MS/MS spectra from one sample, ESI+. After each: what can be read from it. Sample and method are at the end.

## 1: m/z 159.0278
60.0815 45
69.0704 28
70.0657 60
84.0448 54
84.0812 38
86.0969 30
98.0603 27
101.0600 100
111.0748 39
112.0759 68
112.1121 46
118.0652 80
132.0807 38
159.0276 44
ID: Not annotated. RT = 0.5 min

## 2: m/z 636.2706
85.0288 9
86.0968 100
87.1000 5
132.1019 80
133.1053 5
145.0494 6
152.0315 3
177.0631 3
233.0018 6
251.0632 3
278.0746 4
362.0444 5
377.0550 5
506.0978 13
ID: Formula candidates: C24H46NO18+, score 0.56. Assuming C24H46NO18+: fragment formulas: 377.0550 C10H17O15+, 145.0494 C6H9O4+, 132.1019 C6H14NO2+, 86.0968 C5H12N+, 85.0288 C4H5O2+. RT = 0.5 min

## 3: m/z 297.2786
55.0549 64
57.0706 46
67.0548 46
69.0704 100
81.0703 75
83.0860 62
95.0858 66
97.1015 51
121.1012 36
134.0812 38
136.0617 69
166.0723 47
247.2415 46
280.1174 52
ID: Small ions: 97.1015 C7H13+, 95.0858 C7H11+, 83.0860 C6H11+, 81.0703 C6H9+, 69.0704 C5H9+, 67.0548 C5H7+, 57.0706 C4H9+, 55.0549 C4H7+. RT = 0.5 min

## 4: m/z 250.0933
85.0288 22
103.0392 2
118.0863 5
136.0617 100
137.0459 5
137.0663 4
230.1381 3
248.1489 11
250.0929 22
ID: C10H12N5O3+; most likely C10H11N5O3 as [M+H]+. No structure assigned. This scan alone may not settle the call. Confidence 0.78. RT = 0.5 min.
Peak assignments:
- m/z 85.0288 C4H5O2+
- m/z 136.0617 C5H6N5+
- m/z 137.0459 C5H5N4O+
- m/z 250.0929 precursor

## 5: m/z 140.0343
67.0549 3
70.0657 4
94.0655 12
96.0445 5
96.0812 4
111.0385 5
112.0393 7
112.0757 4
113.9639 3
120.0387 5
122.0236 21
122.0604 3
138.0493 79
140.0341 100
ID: Ion formula probably C6H6NO3+. This spectrum alone may not be enough to confirm it. RT = 0.5 min

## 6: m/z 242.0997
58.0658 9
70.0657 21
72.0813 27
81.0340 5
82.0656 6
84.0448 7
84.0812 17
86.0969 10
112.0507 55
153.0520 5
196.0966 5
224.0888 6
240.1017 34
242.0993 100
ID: Ion formula probably C9H17NNaO5+. Confidence 0.71. RT = 0.5 min.
Peak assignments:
- m/z 58.0658 C3H8N+
- m/z 70.0657 C4H8N+
- m/z 72.0813 C4H10N+
- m/z 81.0340 C5H5O+
- m/z 82.0656 C5H8N+
- m/z 84.0448 C4H6NO+
- m/z 84.0812 C5H10N+
- m/z 86.0969 C5H12N+
- m/z 153.0520 C6H10NaO3+ (loss of C3H7NO2)
- m/z 224.0888 C9H15NNaO4+ (loss of H2O)
- m/z 242.0993 precursor
Possible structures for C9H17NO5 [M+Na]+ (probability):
- pantothenic acid, CC(C)(CO)C(O)C(=O)NCCC(=O)O 17%
- something else 83%

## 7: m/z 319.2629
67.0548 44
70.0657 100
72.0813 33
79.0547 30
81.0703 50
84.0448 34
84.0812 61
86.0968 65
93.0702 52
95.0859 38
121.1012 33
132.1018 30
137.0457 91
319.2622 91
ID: Small ions: 121.1012 C9H13+, 95.0859 C7H11+, 93.0702 C7H9+, 86.0968 C5H12N+, 84.0812 C5H10N+, 84.0448 C4H6NO+, 81.0703 C6H9+, 79.0547 C6H7+, 72.0813 C4H10N+, 70.0657 C4H8N+, 67.0548 C5H7+. RT = 0.5 min

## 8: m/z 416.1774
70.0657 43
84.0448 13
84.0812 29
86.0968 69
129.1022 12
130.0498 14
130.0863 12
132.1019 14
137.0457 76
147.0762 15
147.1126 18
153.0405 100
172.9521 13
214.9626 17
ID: Formula candidates: C16H26N5O8+, score 0.15. Small ions: 147.1126 C6H15N2O2+, 147.0762 C5H11N2O3+, 130.0498 C5H8NO3+, 86.0968 C5H12N+, 84.0812 C5H10N+, 84.0448 C4H6NO+, 70.0657 C4H8N+. RT = 0.5 min

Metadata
Species: Mus musculus
Instrument: Q Exactive Plus
Preparation in this study: Tissue homogenised in water, extracted with 50% methanol then 3:1 dichloromethane:methanol, pooled; Kinetex C8 UHPLC, Q Exactive Plus, positive mode data-dependent MS/MS.
Treatment: uninfected, no treatment
Strain: C3H/HeJ
Method: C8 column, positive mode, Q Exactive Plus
Time: 17 days after infection
Health: healthy
Material: liver
Project: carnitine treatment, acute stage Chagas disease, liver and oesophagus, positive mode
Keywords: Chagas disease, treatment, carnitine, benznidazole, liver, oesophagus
